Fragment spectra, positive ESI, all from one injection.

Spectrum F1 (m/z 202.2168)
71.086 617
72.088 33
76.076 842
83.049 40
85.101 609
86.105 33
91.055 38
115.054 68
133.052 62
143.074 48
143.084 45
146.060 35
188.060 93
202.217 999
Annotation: Ion C12H28NO+, likely [M+H]+ of C12H27NO; structure open. (p = 0.85). RT = 1.4 min.
Fragment ions: 71.086 = C5H11+; 76.076 = C3H10NO+; 85.101 = C6H13+; 202.217 = C12H28NO+ precursor

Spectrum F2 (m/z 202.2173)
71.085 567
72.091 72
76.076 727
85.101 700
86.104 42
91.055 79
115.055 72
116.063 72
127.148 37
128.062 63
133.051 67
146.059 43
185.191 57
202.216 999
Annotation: Ion C12H28NO+, likely [M+H]+ of C12H27NO; structure open. (p = 0.85). RT = 1.3 min.
Fragment ions: 71.085 = C5H11+; 76.076 = C3H10NO+; 85.101 = C6H13+; 127.148 = C9H19+ (loss of C3H9NO); 185.191 = C12H25O+ (loss of NH3); 202.216 = C12H28NO+ precursor

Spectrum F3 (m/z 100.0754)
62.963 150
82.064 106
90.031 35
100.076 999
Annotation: Best ion formula, uncertain: C5H10NO+. RT = 1.1 min

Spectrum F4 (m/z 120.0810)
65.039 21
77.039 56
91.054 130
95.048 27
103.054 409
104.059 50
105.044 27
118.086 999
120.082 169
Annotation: The ion is C8H10N+. May be an in-source fragment. Much of the strong signal is not assigned to this ion. RT = 1.0 min

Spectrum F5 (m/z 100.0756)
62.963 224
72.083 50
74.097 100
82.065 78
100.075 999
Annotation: The ion is C5H10NO+. RT = 1.1 min

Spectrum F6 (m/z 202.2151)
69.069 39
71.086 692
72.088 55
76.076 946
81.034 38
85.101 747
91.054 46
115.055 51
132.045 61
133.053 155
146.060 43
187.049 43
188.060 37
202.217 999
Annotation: Ion C12H28NO+, likely [M+H]+ of C12H27NO; structure open. (p = 0.85). RT = 1.4 min.
Fragment ions: 69.069 = C5H9+; 71.086 = C5H11+; 76.076 = C3H10NO+; 85.101 = C6H13+; 202.217 = C12H28NO+ precursor

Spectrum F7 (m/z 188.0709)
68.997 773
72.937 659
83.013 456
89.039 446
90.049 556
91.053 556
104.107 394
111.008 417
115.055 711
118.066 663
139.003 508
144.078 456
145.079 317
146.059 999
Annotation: Best ion formula, uncertain: C11H10NO2+. RT = 1.2 min

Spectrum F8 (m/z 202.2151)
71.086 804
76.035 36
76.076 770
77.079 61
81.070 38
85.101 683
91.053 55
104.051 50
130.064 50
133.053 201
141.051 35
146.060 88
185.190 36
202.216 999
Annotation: Ion C12H28NO+, likely [M+H]+ of C12H27NO; structure open. (p = 0.84). RT = 1.5 min.
Fragment ions: 71.086 = C5H11+; 76.076 = C3H10NO+; 81.070 = C6H9+; 85.101 = C6H13+; 185.190 = C12H25O+ (loss of NH3); 202.216 = C12H28NO+ precursor

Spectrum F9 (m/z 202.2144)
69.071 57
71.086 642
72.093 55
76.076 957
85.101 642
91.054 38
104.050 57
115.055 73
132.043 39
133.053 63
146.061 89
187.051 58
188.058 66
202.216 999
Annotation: Ion C12H28NO+, likely [M+H]+ of C12H27NO; structure open. (p = 0.85). RT = 1.4 min.
Fragment ions: 71.086 = C5H11+; 76.076 = C3H10NO+; 85.101 = C6H13+; 202.216 = C12H28NO+ precursor

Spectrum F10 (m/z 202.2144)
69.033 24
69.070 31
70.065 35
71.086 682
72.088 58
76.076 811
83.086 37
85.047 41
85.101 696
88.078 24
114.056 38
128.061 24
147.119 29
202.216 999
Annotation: Not annotated. RT = 1.2 min

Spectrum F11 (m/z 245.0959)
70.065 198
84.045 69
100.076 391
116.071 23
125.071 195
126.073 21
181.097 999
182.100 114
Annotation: [M+H]+ of C10H16N2O3S; a weak lead is Cyclo(L-Pro-OMet), C[S+]([O-])CCC1NC(=O)C2CCCN2C1=O or something close to it. (p = 0.62). RT = 1.0 min.
Candidates for C10H16N2O3S [M+H]+, with the chance of each: Cyclo(L-Pro-OMet), C[S+]([O-])CCC1NC(=O)C2CCCN2C1=O, p=62%; something else, p=38%
Fragment ions: 70.065 = C4H8N+; 84.045 = C4H6NO+; 100.076 = C5H10NO+; 125.071 = C6H9N2O+; 181.097 = C9H13N2O2+ (loss of CH4OS)

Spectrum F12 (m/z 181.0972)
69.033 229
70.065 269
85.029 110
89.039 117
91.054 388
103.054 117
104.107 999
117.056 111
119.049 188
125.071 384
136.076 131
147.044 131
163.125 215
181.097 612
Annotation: Best ion formula, uncertain: C9H13N2O2+. May be an in-source fragment. (p = 0.86). RT = 1.0 min.
Fragment ions: 69.033 = C4H5O+; 70.065 = C4H8N+; 85.029 = C4H5O2+ (loss of C5H8N2); 89.039 = C7H5+ (loss of C2H8N2O2); 91.054 = C7H7+ (loss of C2H6N2O2); 103.054 = C8H7+ (loss of CH6N2O2); 119.049 = C8H7O+ (loss of CH6N2O); 125.071 = C6H9N2O+ (loss of C3H4O); 136.076 = C8H10NO+ (loss of CH3NO); 181.097 = C9H13N2O2+ precursor

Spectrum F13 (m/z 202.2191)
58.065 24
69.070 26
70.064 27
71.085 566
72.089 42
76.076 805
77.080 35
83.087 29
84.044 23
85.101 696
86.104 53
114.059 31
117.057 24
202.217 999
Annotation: Ion C12H28NO+, likely [M+H]+ of C12H27NO; structure open. (p = 0.85). RT = 1.2 min.
Fragment ions: 71.085 = C5H11+; 76.076 = C3H10NO+; 85.101 = C6H13+; 202.217 = C12H28NO+ precursor

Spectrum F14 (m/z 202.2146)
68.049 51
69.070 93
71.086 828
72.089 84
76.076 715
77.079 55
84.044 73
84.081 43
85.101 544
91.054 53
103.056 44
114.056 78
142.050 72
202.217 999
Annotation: Ion C12H28NO+, likely [M+H]+ of C12H27NO; structure open. (p = 0.85). RT = 1.1 min.
Fragment ions: 69.070 = C5H9+; 71.086 = C5H11+; 76.076 = C3H10NO+; 84.081 = C5H10N+; 85.101 = C6H13+; 202.217 = C12H28NO+ precursor

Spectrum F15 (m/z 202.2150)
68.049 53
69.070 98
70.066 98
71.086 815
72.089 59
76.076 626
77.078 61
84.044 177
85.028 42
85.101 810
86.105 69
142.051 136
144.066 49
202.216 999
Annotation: Low-mass fragments fit 85.101 C6H13+, 76.076 C3H10NO+, 71.086 C5H11+. RT = 1.0 min

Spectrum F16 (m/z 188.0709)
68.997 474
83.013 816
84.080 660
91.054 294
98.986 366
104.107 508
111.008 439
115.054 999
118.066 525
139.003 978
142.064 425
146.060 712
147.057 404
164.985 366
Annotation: Best ion formula, uncertain: C11H10NO2+. Much of the strong signal is not assigned to this ion. RT = 1.2 min

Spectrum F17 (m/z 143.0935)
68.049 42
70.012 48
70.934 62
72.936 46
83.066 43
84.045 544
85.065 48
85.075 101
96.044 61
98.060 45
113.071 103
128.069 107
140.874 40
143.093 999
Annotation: Low-mass fragments fit 113.071 C5H9N2O+, 85.075 C4H9N2+, 84.045 C4H6NO+, 68.049 C4H6N+. RT = 1.4 min

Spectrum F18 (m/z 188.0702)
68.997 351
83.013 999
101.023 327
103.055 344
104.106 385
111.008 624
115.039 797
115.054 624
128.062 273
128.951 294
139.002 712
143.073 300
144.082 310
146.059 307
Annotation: The ion is C11H10NO2+. RT = 1.2 min

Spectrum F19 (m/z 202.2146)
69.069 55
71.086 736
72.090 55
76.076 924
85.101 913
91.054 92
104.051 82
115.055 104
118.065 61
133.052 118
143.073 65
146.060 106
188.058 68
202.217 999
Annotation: Ion C12H28NO+, likely [M+H]+ of C12H27NO; structure open. (p = 0.84). RT = 1.4 min.
Fragment ions: 69.069 = C5H9+; 71.086 = C5H11+; 76.076 = C3H10NO+; 85.101 = C6H13+; 202.217 = C12H28NO+ precursor

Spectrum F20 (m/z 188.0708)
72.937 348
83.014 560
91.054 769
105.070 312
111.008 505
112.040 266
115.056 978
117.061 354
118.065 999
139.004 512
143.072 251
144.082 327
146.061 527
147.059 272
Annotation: The ion is C11H10NO2+. RT = 1.2 min

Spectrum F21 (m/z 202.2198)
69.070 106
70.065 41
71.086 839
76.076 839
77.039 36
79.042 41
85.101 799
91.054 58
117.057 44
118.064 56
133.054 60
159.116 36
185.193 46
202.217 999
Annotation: No annotation. RT = 1.2 min

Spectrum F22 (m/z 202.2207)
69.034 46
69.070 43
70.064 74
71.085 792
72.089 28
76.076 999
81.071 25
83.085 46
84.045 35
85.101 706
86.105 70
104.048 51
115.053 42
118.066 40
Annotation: Unassigned. RT = 1.2 min

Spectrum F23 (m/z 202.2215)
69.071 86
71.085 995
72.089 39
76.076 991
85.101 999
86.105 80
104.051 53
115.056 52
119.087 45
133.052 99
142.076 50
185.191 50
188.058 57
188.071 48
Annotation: Unassigned. RT = 1.3 min

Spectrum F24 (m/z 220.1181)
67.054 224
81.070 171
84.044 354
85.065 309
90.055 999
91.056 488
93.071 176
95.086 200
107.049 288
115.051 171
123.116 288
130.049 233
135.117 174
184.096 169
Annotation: Best ion formula, uncertain: C9H18NO5+. (p = 0.68). RT = 1.0 min.
Candidates for C9H17NO5 [M+H]+, with the chance of each: pantothenic acid, CC(C)(CO)C(O)C(=O)NCCC(=O)O, p=35%; something else, p=65%
Fragment ions: 67.054 = C5H7+; 81.070 = C6H9+; 84.044 = C4H6NO+; 85.065 = C5H9O+; 90.055 = C3H8NO2+; 93.071 = C7H9+; 95.086 = C7H11+; 107.049 = C7H7O+; 130.049 = C5H8NO3+ (loss of C4H10O2)

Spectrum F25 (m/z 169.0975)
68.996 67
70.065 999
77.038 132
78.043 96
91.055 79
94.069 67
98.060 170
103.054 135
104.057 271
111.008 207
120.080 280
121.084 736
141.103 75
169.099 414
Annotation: Ion C8H13N2O2+, likely [M+H]+ of C8H12N2O2; structure open. RT = 1.0 min

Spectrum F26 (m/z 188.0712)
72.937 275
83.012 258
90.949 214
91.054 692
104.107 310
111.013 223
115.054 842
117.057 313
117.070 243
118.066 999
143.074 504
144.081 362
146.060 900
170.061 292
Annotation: The ion is C11H10NO2+. This scan alone may not settle the call. (p = 0.95). RT = 1.4 min.
Fragment ions: 83.012 = C4H3O2+; 91.054 = C7H7+ (loss of C4H3NO2); 115.054 = C9H7+ (loss of C2H3NO2); 117.057 = C8H7N+•; 117.070 = C9H9+ (loss of C2HNO2); 118.066 = C8H8N+ (loss of C3H2O2); 143.074 = C10H9N+•; 144.081 = C10H10N+ (loss of CO2); 146.060 = C9H8NO+ (loss of C2H2O); 170.061 = C11H8NO+ (loss of H2O)

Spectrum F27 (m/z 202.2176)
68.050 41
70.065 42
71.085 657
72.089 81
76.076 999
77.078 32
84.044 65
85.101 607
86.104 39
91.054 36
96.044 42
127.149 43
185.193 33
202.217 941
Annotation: Ion C12H28NO+, likely [M+H]+ of C12H27NO; structure open. (p = 0.86). RT = 1.1 min.
Fragment ions: 70.065 = C4H8N+; 71.085 = C5H11+; 76.076 = C3H10NO+; 85.101 = C6H13+; 127.149 = C9H19+ (loss of C3H9NO); 202.217 = C12H28NO+ precursor

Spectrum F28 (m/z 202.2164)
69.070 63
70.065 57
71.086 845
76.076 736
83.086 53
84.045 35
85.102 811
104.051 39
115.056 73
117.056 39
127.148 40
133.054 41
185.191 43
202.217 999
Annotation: Ion C12H28NO+, likely [M+H]+ of C12H27NO; structure open. (p = 0.86). RT = 1.3 min.
Fragment ions: 69.070 = C5H9+; 70.065 = C4H8N+; 71.086 = C5H11+; 76.076 = C3H10NO+; 83.086 = C6H11+; 85.102 = C6H13+; 127.148 = C9H19+ (loss of C3H9NO); 185.191 = C12H25O+ (loss of NH3); 202.217 = C12H28NO+ precursor

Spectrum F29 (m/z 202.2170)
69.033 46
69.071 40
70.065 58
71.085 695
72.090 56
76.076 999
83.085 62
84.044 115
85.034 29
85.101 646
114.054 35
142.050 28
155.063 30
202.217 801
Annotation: Ion C12H28NO+, likely [M+H]+ of C12H27NO; structure open. (p = 0.85). RT = 1.0 min.
Fragment ions: 69.071 = C5H9+; 70.065 = C4H8N+; 71.085 = C5H11+; 76.076 = C3H10NO+; 83.085 = C6H11+; 85.101 = C6H13+; 202.217 = C12H28NO+ precursor

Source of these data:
Organism: Talaromyces amestolkiae
Mass spectrometer: impact II
Study design: A set of extracts from Amazonian fungal strains (endophytes, soil and sediment fungi) analyzed by LC-MS on an Impact II instrument. Runs are different species, with no treatment groups.
Preparation in this study: Fungal extracts analyzed on a Bruker Impact II QTOF mass spectrometer.
Material: fungal extract
Data set: Set of Amazonian fungal strains part 3
Repository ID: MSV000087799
